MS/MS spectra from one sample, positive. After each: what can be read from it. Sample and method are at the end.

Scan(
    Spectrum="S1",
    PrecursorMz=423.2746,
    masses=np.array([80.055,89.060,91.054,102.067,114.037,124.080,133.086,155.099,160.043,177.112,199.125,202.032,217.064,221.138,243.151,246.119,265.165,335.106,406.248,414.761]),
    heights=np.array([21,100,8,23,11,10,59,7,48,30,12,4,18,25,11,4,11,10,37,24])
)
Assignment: Precursor loses NH3 to 406.248. Fragments with one fitting formula: 91.054 C7H7+, 89.060 C4H9O2+. Eluted at 5.9 min.

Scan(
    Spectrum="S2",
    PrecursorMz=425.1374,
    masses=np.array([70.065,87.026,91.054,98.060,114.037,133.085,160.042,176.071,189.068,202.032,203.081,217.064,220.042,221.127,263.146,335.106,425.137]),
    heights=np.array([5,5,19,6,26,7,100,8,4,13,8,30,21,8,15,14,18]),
    ann=["C4H8N+","C4H7S+","C7H7+","C5H8NO+","C5H8NS+","C6H13O3+","C6H10NO2S+","C10H10NO2+","","C11H8NOS+","C11H11N2O2+","","C11H10NO2S+","","C16H23OS+","C16H19N2O4S+ loss of C3H6O3","C19H25N2O7S+ (precursor)"]
)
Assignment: Tentatively Furbucillin, CC(C)CC(OC(=O)c1ccco1)C(=O)NC1C(=O)N2C1SC(C)(C)C2C(=O)O or a related isomer (C19H24N2O7S, [M+H]+). This scan alone may not settle the call. Eluted at 5.9 min.
Chance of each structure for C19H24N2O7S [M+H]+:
- Furbucillin, CC(C)CC(OC(=O)c1ccco1)C(=O)NC1C(=O)N2C1SC(C)(C)C2C(=O)O (64%)
- something else (36%)

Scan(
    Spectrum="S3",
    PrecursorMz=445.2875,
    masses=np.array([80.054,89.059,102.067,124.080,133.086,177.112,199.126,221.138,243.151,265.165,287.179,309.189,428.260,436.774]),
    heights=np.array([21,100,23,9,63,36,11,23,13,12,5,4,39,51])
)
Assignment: Precursor loses NH3 to 428.260. Fragments with one fitting formula: 89.059 C4H9O2+. Eluted at 6.0 min.

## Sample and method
Organism: Mus musculus
Instrument: impact II
Preparation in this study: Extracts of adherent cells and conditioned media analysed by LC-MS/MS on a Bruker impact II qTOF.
Time: 3 h post exposure
Material: conditioned medium
Treatment: unexposed control
Strain: RAW264.7
Dataset: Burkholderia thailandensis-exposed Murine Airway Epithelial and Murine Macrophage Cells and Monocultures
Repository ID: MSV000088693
